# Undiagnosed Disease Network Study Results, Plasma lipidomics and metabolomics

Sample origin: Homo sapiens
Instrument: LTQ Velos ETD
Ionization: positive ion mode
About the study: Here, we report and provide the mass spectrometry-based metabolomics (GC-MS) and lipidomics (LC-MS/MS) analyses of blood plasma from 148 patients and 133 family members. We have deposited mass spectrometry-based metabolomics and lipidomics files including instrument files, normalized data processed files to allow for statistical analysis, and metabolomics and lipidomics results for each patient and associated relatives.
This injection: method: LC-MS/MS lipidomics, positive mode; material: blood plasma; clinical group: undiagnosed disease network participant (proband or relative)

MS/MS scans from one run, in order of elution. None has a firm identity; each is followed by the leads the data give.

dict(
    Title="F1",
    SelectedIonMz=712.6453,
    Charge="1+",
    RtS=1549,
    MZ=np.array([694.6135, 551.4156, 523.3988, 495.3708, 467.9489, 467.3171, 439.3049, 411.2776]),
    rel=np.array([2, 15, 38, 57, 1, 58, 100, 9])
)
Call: Composition C43H86NO6+; not identified further. This scan alone may not settle the call. Some main peaks are unassigned, so the spectrum may be mixed.

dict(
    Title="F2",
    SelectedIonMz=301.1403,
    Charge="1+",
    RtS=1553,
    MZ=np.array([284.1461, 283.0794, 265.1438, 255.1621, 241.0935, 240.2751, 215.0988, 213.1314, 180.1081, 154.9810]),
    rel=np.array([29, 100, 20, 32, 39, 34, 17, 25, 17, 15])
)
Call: Ion formula probably C16H22NaO4+. This scan alone may not settle the call. Some main peaks are unassigned, so the spectrum may be mixed.

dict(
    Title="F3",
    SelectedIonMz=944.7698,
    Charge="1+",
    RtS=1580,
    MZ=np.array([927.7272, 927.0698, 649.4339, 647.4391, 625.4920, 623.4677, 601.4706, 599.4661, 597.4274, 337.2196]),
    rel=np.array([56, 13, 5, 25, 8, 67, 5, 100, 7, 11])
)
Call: Ion C61H102NO6+, likely [M+NH4]+ of C61H98O6; structure open. This scan alone may not settle the call. (p = 0.79).
Annotated peaks: 599.4661 C38H63O5+ | 623.4677 C40H63O5+

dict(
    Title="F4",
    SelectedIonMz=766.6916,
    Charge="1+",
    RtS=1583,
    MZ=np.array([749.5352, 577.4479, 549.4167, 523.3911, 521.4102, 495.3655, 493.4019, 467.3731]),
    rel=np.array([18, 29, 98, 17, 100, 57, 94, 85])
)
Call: Ion formula probably C47H92NO6+. Some main peaks are unassigned, so the spectrum may be mixed.

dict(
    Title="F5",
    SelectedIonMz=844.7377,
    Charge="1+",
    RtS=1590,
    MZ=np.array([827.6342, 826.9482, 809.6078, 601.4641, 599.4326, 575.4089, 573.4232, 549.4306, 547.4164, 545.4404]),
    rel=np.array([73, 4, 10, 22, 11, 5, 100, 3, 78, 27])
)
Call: Composition C53H98NO6+; not identified further. This scan alone may not settle the call. Some main peaks are unassigned, so the spectrum may be mixed.

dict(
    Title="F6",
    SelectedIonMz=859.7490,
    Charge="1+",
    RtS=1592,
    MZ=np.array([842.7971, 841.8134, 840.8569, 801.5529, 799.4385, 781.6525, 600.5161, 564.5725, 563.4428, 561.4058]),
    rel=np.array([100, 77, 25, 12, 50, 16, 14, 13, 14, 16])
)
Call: Ion formula probably C53H99N2O6+. Another ion of the same compound would help confirm this.

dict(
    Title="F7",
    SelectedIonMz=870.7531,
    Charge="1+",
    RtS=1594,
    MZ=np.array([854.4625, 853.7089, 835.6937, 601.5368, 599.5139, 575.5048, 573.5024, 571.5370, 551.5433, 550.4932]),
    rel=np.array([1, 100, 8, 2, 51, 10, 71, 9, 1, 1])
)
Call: Ion formula probably C55H100NO6+.

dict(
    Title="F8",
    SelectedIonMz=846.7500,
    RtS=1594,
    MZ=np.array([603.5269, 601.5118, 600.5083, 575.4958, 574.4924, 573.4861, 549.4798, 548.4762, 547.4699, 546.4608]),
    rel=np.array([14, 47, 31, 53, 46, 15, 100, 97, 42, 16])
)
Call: Not annotated.
